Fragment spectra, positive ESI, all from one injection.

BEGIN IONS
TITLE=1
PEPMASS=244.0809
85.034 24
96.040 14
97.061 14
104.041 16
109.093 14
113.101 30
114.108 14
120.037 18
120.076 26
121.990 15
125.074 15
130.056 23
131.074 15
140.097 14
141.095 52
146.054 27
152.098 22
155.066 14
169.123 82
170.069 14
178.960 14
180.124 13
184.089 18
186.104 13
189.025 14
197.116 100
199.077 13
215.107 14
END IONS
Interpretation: Not annotated. Retention time: 3.5 min.

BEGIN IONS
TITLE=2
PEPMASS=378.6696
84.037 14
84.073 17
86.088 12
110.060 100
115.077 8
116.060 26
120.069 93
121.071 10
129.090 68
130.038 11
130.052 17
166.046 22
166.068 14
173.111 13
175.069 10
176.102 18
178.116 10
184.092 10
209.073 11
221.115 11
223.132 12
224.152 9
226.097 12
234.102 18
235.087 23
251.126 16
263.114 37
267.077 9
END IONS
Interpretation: By mass alone: 110.060 C6H8NO+. Retention time: 2.9 min.

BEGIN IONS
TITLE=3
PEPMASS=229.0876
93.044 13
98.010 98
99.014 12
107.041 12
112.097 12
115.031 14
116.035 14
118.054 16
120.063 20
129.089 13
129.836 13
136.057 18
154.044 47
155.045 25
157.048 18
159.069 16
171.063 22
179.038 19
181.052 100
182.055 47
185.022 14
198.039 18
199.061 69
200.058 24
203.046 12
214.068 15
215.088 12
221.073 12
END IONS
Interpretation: Unassigned. Retention time: 2.8 min.

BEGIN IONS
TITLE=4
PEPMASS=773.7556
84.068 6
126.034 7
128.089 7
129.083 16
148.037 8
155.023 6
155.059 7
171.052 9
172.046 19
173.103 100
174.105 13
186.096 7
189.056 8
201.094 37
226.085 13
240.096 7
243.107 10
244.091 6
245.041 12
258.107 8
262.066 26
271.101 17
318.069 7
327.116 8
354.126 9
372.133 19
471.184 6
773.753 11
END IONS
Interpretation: By mass alone: 173.103 C6H13N4O2+. Retention time: 2.7 min.

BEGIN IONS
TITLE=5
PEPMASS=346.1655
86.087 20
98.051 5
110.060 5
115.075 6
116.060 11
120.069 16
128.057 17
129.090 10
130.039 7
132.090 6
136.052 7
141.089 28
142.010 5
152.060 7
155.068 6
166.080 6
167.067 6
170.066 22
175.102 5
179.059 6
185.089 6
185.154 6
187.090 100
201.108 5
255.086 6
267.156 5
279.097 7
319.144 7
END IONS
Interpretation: By mass alone: 130.039 C7H4N3+, 110.060 C6H8NO+. Retention time: 2.7 min.

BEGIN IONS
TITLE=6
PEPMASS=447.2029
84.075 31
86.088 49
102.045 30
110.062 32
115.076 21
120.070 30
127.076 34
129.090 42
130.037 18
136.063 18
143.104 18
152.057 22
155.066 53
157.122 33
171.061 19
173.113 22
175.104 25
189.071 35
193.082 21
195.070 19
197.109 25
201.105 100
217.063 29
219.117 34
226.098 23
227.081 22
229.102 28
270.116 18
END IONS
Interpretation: By mass alone: 127.076 C7H11O2+, 115.076 C6H11O2+. Retention time: 2.7 min.

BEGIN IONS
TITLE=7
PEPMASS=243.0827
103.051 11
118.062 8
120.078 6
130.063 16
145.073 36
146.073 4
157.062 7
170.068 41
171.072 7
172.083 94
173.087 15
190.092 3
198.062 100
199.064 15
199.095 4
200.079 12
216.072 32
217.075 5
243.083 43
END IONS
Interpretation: Mass differences fit HCN to 216.072, CH3NO to 198.062. Retention time: 3.5 min.

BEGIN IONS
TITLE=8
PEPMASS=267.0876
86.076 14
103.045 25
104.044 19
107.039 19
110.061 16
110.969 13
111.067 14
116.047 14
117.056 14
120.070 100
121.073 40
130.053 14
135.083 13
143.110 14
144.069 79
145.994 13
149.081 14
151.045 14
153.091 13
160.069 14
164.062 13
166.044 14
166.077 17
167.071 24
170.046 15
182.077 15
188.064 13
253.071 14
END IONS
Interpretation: By mass alone: 167.071 C9H11O3+, 110.061 C6H8NO+. Retention time: 3.1 min.

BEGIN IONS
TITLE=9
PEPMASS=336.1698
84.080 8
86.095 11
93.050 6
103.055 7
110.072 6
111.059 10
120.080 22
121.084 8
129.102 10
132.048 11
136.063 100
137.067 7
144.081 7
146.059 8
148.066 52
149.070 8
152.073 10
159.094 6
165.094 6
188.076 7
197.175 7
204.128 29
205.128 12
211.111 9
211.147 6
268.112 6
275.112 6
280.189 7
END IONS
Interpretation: Mass differences fit C5H8O4 to 204.128. By mass alone: 144.081 C10H10N+, 129.102 C6H13N2O+, 103.055 C8H7+, 84.080 C5H10N+. Formula candidates: C12H26N5O4S+ (78% of fragment height). Retention time: 3.3 min.

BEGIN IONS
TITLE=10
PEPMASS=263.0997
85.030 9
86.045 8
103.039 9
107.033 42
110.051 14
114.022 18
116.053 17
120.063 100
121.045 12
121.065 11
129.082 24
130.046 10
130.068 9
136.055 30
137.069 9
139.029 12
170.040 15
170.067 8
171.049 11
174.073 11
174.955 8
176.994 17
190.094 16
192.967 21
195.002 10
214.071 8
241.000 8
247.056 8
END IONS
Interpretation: By mass alone: 107.033 C3H7O4+, 103.039 C4H7O3+. Retention time: 2.7 min.

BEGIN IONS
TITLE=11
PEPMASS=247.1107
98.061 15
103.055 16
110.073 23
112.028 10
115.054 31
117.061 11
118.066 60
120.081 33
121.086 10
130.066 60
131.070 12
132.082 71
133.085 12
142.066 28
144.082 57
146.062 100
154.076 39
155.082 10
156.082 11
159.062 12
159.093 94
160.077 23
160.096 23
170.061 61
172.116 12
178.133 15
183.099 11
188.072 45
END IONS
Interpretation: By mass alone: 115.054 C9H7+. Retention time: 3.3 min.

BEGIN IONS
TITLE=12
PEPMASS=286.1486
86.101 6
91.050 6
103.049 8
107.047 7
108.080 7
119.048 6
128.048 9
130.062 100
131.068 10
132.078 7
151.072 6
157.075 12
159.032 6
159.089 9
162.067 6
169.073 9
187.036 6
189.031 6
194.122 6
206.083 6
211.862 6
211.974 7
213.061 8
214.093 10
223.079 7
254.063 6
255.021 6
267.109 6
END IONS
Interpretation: By mass alone: 103.049 C3H7N2O2+. Retention time: 3.5 min.

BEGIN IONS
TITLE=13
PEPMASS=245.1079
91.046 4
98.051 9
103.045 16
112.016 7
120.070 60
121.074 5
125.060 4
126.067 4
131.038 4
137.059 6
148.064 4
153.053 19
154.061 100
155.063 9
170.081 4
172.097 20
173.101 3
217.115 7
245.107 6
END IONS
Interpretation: By mass alone: 172.097 C8H14NO3+, 154.061 C6H8N3O2+. Retention time: 3.1 min.

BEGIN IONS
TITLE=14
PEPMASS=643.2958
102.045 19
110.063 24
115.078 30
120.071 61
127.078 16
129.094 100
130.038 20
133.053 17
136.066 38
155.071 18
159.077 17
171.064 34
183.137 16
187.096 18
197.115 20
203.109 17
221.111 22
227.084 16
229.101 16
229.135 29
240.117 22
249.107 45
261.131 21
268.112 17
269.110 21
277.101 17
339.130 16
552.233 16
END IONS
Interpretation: Mass differences fit C3H9NO2 to 552.233. By mass alone: 155.071 C8H11O3+. Retention time: 3.5 min.

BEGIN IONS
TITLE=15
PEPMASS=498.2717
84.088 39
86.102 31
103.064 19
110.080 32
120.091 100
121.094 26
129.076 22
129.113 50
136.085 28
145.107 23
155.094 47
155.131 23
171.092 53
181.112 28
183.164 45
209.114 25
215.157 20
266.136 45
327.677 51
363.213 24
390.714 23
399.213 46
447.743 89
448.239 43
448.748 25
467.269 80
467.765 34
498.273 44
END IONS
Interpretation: By mass alone: 171.092 C11H11N2+, 129.113 C5H13N4+. Retention time: 3.3 min.

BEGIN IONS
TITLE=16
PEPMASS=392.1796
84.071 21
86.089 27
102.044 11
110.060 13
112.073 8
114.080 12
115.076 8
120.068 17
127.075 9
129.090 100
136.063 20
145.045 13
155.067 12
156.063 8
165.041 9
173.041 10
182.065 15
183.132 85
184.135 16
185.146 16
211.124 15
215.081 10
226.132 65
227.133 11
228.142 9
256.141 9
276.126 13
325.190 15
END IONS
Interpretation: By mass alone: 115.076 C6H11O2+. Retention time: 2.9 min.

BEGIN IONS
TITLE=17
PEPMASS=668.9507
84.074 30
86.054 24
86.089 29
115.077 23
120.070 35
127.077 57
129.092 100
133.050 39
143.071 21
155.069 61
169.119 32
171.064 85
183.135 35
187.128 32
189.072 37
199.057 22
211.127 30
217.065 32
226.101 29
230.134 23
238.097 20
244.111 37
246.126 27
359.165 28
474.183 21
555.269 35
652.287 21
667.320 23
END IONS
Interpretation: By mass alone: 143.071 C7H11O3+. Retention time: 3.1 min.

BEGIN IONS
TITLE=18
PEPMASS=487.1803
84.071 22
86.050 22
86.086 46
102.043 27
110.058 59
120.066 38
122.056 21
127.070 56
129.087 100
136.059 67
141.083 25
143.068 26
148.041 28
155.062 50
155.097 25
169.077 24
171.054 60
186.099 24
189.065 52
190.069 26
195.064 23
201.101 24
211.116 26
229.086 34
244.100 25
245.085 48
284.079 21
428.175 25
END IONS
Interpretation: By mass alone: 120.066 C4H10NO3+. Retention time: 2.9 min.

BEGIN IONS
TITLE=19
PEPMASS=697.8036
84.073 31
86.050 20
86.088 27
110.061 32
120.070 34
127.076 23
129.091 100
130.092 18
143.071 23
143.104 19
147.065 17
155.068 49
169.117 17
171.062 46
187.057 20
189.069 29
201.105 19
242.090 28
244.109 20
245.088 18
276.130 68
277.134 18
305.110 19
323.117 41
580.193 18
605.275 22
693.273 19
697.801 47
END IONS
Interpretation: By mass alone: 143.071 C7H11O3+, 127.076 C7H11O2+, 110.061 C6H8NO+. Retention time: 3.1 min.

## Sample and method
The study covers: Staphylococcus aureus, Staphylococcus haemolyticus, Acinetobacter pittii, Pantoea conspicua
MS platform: maXis
Preparation in this study: 50% MeOH extraction of bacterial isolates; C18 reversed-phase UHPLC, Bruker maXis Impact QTOF, positive mode LC-MS/MS, 5 uL injection.
Run details: material: bacterial isolate extract; method: C18 reversed phase, positive mode, maXis Impact; extract: 50% methanol
Project: Metabolome vs Metagenome Project
MassIVE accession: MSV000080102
